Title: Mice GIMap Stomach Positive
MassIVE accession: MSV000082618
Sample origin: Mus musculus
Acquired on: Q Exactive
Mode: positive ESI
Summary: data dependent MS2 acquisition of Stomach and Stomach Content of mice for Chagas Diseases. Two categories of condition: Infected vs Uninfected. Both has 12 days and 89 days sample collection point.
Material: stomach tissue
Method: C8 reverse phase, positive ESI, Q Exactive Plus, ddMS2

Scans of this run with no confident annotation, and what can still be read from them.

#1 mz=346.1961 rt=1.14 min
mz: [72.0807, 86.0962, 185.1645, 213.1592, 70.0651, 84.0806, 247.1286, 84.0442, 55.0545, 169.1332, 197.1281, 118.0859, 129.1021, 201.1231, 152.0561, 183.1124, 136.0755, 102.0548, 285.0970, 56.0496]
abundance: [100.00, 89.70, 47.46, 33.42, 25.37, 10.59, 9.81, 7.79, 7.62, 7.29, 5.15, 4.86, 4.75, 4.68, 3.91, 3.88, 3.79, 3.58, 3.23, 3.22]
ion: ["C4H10N+", "C5H12N+", "C10H21N2O+", "C11H21N2O2+", "C4H8N+", "C5H10N+", "C10H19N2O5+ (C5H9NO lost)", "C4H6NO+", "C4H7+", "C9H17N2O+", "C10H17N2O2+", "C5H12NO2+", "C6H13N2O+", "C9H17N2O3+", null, null, null, null, null, null]
Call: Ion C15H28N3O6+, likely [M+H]+ of C15H27N3O6; structure open. Likely class: Polypeptides.
Possible structures for C15H27N3O6 [M+H]+ (probability): Val-Leu-Asp, CC(C)CC(NC(=O)C(N)C(C)C)C(=O)NC(CC(=O)O)C(=O)O: 11% | Val-Ile-Asp, CCC(C)C(NC(=O)C(N)C(C)C)C(=O)NC(CC(=O)O)C(=O)O: 5% | Leu-Val-Asp, CC(C)CC(N)C(=O)NC(C(=O)NC(CC(=O)O)C(=O)O)C(C)C: 3% | other: 81%

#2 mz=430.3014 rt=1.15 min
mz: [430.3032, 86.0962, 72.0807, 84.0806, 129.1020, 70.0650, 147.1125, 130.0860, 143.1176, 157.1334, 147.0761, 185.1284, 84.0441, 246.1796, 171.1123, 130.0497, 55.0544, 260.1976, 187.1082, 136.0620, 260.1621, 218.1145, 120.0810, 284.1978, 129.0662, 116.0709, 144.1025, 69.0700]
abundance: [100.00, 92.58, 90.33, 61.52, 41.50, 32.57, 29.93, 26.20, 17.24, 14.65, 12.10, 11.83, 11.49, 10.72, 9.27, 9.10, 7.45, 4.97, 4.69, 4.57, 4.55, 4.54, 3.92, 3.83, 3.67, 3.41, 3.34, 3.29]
ion: ["C20H40N5O5+ precursor", "C5H12N+", "C4H10N+", "C5H10N+", "C6H13N2O+", "C4H8N+", "C6H15N2O2+", "C6H12NO2+", "C7H15N2O+", "C8H17N2O+", "C5H11N2O3+", "C9H17N2O2+", "C4H6NO+", "C11H24N3O3+", "C8H15N2O2+", "C5H8NO3+", "C4H7+", null, "C8H15N2O3+", "C5H6N5+", null, null, "C8H10N+", null, null, null, null, null]
Call: Tentatively CCC(C)C(N)C(=O)NC(C(=O)NC(C)C(=O)NC(CCCCN)C(=O)O)C(C)C or a related isomer (C20H39N5O5, [M+H]+). Likely class: Polypeptides.

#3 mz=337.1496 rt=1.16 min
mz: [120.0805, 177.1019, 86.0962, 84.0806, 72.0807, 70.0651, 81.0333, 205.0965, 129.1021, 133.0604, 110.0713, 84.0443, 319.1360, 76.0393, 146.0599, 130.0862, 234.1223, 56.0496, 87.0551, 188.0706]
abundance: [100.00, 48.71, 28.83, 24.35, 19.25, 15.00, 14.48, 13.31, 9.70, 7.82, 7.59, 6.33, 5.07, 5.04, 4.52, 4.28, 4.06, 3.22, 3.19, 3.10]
ion: ["C8H10N+", "C10H13N2O+", "C5H12N+", "C5H10N+", "C4H10N+", "C4H8N+", "C5H5O+", "C11H13N2O2+", "C6H13N2O+", "C4H9N2O3+", "C5H8N3+", "C4H6NO+", null, "C2H6NO2+", "C9H8NO+", "C6H12NO2+", "C12H16N3O2+", null, null, null]
Call: Tentatively NCC(=O)NC(Cc1ccccc1)C(=O)NCC(=O)NCC(=O)O or a related isomer (C15H20N4O5, [M+H]+). Likely class: Polypeptides.
Possible structures for C15H20N4O5 [M+H]+ (probability): NCC(=O)NC(Cc1ccccc1)C(=O)NCC(=O)NCC(=O)O: 50% | other: 50%

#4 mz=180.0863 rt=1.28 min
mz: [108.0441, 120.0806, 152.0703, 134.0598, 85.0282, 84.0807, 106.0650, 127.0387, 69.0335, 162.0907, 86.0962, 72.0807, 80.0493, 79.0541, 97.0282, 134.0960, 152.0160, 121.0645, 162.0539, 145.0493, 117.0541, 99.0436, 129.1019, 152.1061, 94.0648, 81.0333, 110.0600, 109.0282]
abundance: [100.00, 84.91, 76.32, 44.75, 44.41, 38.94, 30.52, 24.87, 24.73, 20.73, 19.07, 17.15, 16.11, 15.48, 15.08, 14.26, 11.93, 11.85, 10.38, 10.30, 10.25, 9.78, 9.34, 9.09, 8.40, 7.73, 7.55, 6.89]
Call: Best ion formula, uncertain: C6H14NO5+.

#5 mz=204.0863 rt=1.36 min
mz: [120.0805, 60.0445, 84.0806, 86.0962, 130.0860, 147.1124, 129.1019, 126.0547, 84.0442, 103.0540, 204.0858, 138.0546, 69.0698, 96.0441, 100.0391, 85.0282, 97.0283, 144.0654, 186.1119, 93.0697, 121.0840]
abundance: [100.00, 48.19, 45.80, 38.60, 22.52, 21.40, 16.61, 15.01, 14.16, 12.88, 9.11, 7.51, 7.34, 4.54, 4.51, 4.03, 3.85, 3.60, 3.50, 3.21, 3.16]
ion: [null, "C2H6NO+", "C5H10N+", "C5H12N+", "C6H12NO2+ (C2H2O3 lost)", null, null, "C6H8NO2+ (C2H6O3 lost)", "C4H6NO+", null, "C8H14NO5+ precursor", "C7H8NO2+ (CH6O3 lost)", "C5H9+", "C5H6NO+", "C4H6NO2+", "C4H5O2+", null, null, null, null, null]
Call: Ion formula C8H14NO5+; adduct and structure open.

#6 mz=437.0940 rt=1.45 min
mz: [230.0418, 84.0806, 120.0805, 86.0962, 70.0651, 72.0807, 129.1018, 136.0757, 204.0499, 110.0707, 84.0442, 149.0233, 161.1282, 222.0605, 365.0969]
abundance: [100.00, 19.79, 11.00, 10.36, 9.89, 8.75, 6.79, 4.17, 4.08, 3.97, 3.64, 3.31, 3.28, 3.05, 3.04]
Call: Candidate ion formulas, none certain: C15H22N2O11P+ (93% of fragment height); C20H18N2NaO8+ (100% of fragment height). Top candidate: [M+H]+ of C15H21N2O11P. If C15H22N2O11P+: main product ions: 230.0418 C5H13NO7P+, 204.0499 C7H10NO6+, 136.0757 C8H10NO+, 129.1018 C6H13N2O+, 120.0805 C8H10N+, 86.0962 C5H12N+, 84.0806 C5H10N+, 72.0807 C4H10N+, 70.0651 C4H8N+. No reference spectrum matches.

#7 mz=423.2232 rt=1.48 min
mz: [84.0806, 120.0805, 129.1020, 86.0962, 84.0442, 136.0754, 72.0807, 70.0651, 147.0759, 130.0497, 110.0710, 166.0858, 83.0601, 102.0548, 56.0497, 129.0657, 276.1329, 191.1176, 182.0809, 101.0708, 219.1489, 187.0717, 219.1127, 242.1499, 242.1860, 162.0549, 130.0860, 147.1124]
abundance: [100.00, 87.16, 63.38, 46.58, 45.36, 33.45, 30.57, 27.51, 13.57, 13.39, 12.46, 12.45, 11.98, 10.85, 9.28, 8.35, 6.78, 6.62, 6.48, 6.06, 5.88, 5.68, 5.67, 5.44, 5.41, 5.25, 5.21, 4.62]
ion: ["C5H10N+", "C8H10N+", "C6H13N2O+", "C5H12N+", "C4H6NO+", "C8H10NO+", "C4H10N+", "C4H8N+", "C5H11N2O3+", "C5H8NO3+", "C5H8N3+", "C9H12NO2+", "C4H7N2+", "C4H8NO2+", "C3H6N+", "C5H9N2O2+", "C14H18N3O3+", "C11H15N2O+", "C9H12NO3+", "C4H9N2O+", "C13H19N2O+", "C7H11N2O4+", "C12H15N2O2+", "C11H20N3O3+", "C12H24N3O2+", "C9H8NO2+", "C6H12NO2+", "C6H15N2O2+"]
Call: Tentatively glutamylphenylalanyllysine, NCCCCC(NC(=O)C(Cc1ccccc1)NC(=O)C(N)CCC(=O)O)C(=O)O or a related isomer (C20H30N4O6, [M+H]+).
Possible structures for C20H30N4O6 [M+H]+ (probability): glutamylphenylalanyllysine, NCCCCC(NC(=O)C(Cc1ccccc1)NC(=O)C(N)CCC(=O)O)C(=O)O: 54% | Lys-Glu-Phe, NCCCCC(N)C(=O)NC(CCC(=O)O)C(=O)NC(Cc1ccccc1)C(=O)O: 7% | Glu-Lys-Phe, NCCCCC(NC(=O)C(N)CCC(=O)O)C(=O)NC(Cc1ccccc1)C(=O)O: 4% | other: 35%

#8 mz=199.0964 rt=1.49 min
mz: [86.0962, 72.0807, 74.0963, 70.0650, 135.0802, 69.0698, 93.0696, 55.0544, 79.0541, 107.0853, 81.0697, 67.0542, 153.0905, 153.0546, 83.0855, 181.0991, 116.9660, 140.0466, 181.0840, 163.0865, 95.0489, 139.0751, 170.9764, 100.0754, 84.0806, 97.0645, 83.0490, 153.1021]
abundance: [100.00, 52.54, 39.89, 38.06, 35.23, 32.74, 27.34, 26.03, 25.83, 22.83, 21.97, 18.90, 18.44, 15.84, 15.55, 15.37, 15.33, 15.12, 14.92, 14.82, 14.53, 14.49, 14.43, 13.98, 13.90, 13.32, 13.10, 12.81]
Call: Mass differences fit CH2O2 to 153.0905, C2H6O to 153.0546, CH2O2 + H2O to 135.0802, C5H8O4 to 67.0542. Low-mass fragments fit 153.1021 C8H13N2O+, 153.0546 C8H9O3+, 135.0802 C9H11O+, 107.0853 C8H11+, 97.0645 C6H9O+, 95.0489 C6H7O+, 93.0696 C7H9+, 83.0855 C6H11+, 83.0490 C5H7O+, 81.0697 C6H9+, 79.0541 C6H7+, 70.0650 C4H8N+, 69.0698 C5H9+, 67.0542 C5H7+, 55.0544 C4H7+. Often a marker: 70.0650 (proline immonium); isomers are possible. No formula scored well. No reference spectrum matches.

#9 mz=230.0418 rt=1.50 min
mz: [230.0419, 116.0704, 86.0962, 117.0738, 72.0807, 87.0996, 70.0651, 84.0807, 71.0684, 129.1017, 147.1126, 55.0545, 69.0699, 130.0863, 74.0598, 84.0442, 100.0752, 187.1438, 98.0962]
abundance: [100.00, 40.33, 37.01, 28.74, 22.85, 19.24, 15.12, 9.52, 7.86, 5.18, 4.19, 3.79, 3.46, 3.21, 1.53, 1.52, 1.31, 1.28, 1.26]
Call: Best ion formula, uncertain: C10H9NNaO4+. This ion alone may not settle the call. Much of the strong signal is not assigned to this ion.

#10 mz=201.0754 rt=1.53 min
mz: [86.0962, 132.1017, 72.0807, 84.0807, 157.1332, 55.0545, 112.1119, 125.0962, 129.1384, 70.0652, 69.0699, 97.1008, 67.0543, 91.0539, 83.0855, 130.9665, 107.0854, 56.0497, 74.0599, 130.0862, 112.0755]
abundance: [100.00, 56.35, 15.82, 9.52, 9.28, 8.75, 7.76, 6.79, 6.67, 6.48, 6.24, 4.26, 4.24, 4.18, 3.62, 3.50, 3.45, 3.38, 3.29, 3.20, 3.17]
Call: Low-mass fragments fit 125.0962 C8H13O+, 70.0652 C4H8N+, 69.0699 C5H9+, 55.0545 C4H7+. No formula scored well. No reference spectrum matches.

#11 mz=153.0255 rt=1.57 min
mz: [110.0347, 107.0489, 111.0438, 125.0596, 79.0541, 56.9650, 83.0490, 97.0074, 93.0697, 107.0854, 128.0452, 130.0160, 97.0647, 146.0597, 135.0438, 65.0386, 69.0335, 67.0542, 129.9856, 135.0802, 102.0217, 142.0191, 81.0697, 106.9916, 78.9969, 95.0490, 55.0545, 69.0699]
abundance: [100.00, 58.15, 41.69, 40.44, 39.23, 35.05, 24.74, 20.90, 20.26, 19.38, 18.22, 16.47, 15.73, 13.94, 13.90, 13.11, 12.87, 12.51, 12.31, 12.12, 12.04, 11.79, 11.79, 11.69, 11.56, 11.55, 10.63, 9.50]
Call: Low-mass fragments fit 107.0489 C7H7O+, 79.0541 C6H7+. No formula scored well. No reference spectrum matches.

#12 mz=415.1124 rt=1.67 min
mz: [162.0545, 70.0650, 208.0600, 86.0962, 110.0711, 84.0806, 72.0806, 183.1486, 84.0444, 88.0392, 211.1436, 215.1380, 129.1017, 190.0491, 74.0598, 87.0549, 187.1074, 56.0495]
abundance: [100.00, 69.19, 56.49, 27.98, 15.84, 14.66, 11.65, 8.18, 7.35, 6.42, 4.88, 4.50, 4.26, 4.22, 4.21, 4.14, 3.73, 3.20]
ion: ["C9H8NO2+", "C4H8N+", "C10H10NO4+", null, null, "C5H10N+", "C4H10N+", null, "C4H6NO+", "C3H6NO2+", null, null, null, "C10H8NO3+", "C3H8NO+", "C3H7N2O+", null, null]
Call: Best ion formula, uncertain: C20H19N2O8+.

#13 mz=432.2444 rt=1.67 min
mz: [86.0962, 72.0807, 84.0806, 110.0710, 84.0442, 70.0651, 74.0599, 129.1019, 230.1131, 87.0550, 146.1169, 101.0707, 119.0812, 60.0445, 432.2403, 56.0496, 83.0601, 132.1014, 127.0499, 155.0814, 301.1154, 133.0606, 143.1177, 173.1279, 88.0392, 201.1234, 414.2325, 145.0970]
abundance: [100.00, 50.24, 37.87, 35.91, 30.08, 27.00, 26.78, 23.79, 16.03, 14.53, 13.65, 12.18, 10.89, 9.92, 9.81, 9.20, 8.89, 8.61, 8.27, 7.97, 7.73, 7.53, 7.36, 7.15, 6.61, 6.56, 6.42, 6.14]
ion: ["C5H12N+", "C4H10N+", "C5H10N+", "C5H8N3+", "C4H6NO+", "C4H8N+", "C3H8NO+", "C6H13N2O+", "C9H16N3O4+", "C3H7N2O+", "C7H16NO2+", "C4H9N2O+", "C4H11N2O2+", "C2H6NO+", "C18H34N5O7+ precursor", "C3H6N+", "C4H7N2+", "C6H14NO2+", "C5H7N2O2+", "C7H11N2O2+", null, "C4H9N2O3+", "C7H15N2O+", "C8H17N2O2+", "C3H6NO2+", "C9H17N2O3+", "C18H32N5O6+ (H2O lost)", "C6H13N2O2+"]
Call: Best ion formula, uncertain: C18H34N5O7+.

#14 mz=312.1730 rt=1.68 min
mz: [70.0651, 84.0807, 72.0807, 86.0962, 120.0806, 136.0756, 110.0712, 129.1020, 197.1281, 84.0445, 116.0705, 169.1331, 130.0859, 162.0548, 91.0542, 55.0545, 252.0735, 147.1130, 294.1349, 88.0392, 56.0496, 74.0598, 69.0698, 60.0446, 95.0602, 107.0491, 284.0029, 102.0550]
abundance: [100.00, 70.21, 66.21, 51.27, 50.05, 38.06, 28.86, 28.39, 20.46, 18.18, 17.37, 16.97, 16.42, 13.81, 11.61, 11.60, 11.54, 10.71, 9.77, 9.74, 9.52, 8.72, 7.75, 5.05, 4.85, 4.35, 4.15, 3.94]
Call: Low-mass fragments fit 169.1331 C9H17N2O+, 147.1130 C6H15N2O2+, 136.0756 C8H10NO+, 130.0859 C6H12NO2+, 129.1020 C6H13N2O+, 120.0806 C8H10N+, 116.0705 C5H10NO2+, 110.0712 C5H8N3+, 91.0542 C7H7+, 88.0392 C3H6NO2+, 86.0962 C5H12N+, 84.0807 C5H10N+, 84.0445 C4H6NO+, 74.0598 C3H8NO+, 72.0807 C4H10N+, 70.0651 C4H8N+, 69.0698 C5H9+, 60.0446 C2H6NO+, 56.0496 C3H6N+, 55.0545 C4H7+. Often a marker: 136.0756 (tyrosine immonium), 120.0806 (phenylalanine immonium), 110.0712 (histidine immonium); isomers are possible. Candidate ion formulas, none certain: C15H26N3O2S+ (94% of fragment height). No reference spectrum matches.

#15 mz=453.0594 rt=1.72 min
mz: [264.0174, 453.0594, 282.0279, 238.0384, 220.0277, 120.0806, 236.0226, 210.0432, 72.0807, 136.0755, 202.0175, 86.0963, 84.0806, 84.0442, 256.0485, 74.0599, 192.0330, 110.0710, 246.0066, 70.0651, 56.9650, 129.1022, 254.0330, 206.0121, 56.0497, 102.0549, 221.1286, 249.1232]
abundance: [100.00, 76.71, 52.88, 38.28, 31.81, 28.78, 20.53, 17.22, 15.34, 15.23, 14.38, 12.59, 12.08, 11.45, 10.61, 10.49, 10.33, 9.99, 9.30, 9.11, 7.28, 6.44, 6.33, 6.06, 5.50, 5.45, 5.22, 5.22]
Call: Low-mass fragments fit 136.0755 C8H10NO+, 129.1022 C6H13N2O+, 120.0806 C8H10N+, 110.0710 C5H8N3+, 102.0549 C4H8NO2+, 86.0963 C5H12N+, 84.0806 C5H10N+, 84.0442 C4H6NO+, 74.0599 C3H8NO+, 72.0807 C4H10N+, 70.0651 C4H8N+, 56.0497 C3H6N+. Often a marker: 136.0755 (tyrosine immonium), 120.0806 (phenylalanine immonium); isomers are possible. No formula scored well. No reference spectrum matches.

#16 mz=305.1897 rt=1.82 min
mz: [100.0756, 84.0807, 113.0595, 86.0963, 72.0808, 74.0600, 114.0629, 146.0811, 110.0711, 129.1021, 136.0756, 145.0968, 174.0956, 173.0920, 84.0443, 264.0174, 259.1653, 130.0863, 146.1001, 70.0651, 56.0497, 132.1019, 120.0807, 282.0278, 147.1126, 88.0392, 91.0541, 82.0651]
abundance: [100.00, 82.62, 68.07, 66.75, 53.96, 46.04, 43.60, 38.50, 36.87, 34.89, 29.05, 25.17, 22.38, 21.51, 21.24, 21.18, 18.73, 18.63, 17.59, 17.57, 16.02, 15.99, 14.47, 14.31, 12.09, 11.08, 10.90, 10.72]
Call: Ion C13H26N3O5+, likely [M+H]+ of C13H25N3O5; structure open. What was isolated is the M+1 isotope of that ion.

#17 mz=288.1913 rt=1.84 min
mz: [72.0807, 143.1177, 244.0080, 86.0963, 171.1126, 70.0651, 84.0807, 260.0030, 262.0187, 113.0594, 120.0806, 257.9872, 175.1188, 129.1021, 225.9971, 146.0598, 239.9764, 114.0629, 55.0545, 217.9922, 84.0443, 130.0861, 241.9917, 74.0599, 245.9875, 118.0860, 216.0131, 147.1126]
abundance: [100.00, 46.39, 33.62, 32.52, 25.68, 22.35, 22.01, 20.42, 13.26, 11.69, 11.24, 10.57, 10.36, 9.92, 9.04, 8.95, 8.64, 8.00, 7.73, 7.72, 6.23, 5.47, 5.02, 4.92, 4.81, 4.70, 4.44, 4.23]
ion: ["C4H10N+", "C7H15N2O+", null, "C5H12N+", "C8H15N2O2+", "C4H8N+", "C5H10N+", null, null, "C6H9O2+", "C8H10N+", null, null, "C6H13N2O+", null, "C9H8NO+", null, null, "C4H7+", null, "C4H6NO+", "C6H12NO2+", null, "C3H8NO+", null, "C5H12NO2+", null, "C6H15N2O2+"]
Call: Best ion formula, uncertain: C13H26N3O4+. This ion alone may not settle the call.

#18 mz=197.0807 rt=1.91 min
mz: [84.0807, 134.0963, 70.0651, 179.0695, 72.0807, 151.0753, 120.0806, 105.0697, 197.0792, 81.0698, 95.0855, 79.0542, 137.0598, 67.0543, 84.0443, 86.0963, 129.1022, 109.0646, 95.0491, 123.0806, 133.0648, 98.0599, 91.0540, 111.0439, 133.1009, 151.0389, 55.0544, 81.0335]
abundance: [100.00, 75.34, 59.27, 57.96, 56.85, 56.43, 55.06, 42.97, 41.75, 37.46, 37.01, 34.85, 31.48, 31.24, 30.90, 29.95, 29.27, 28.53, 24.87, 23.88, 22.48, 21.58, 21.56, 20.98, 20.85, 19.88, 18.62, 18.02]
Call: Mass differences fit H2O to 179.0695, CH2O2 to 151.0753, C2H4O2 to 137.0598, C2H2O3 to 123.0806. Low-mass fragments fit 137.0598 C8H9O2+, 134.0963 C9H12N+, 123.0806 C8H11O+, 120.0806 C8H10N+, 111.0439 C6H7O2+, 109.0646 C7H9O+, 105.0697 C8H9+, 95.0855 C7H11+, 95.0491 C6H7O+, 91.0540 C7H7+, 81.0698 C6H9+, 81.0335 C5H5O+, 79.0542 C6H7+, 67.0543 C5H7+, 55.0544 C4H7+. Often a marker: 120.0806 (phenylalanine immonium), 91.0540 (benzyl or tropylium); isomers are possible. No formula scored well. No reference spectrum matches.

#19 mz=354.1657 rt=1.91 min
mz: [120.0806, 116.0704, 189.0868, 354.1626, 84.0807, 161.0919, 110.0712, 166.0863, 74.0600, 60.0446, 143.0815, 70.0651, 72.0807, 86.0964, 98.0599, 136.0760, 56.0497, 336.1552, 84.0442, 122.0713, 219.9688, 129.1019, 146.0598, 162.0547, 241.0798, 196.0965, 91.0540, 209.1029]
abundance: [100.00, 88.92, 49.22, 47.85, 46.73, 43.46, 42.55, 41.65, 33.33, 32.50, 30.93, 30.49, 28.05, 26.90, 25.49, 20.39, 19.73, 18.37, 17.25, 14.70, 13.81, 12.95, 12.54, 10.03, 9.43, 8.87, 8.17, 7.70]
ion: ["C8H10N+", "C5H10NO2+", "C7H13N2O4+", "C16H24N3O6+ precursor", "C5H10N+", "C6H13N2O3+", "C5H8N3+", "C9H12NO2+", "C3H8NO+", "C2H6NO+", "C6H11N2O2+", "C4H8N+", "C4H10N+", "C5H12N+", "C5H8NO+", "C8H10NO+", "C3H6N+", "C16H22N3O5+ (H2O lost)", "C4H6NO+", "C6H8N3+", null, "C6H13N2O+", "C9H8NO+", "C9H8NO2+", null, "C10H14NO3+", "C7H7+", null]
Call: [M+H]+ of C16H23N3O6; probably Ser-Thr-Phe, CC(O)C(NC(=O)C(N)CO)C(=O)NC(Cc1ccccc1)C(=O)O or a near isomer. Likely class: Polypeptides.
Possible structures for C16H23N3O6 [M+H]+ (probability): Ser-Thr-Phe, CC(O)C(NC(=O)C(N)CO)C(=O)NC(Cc1ccccc1)C(=O)O: 72% | other: 28%
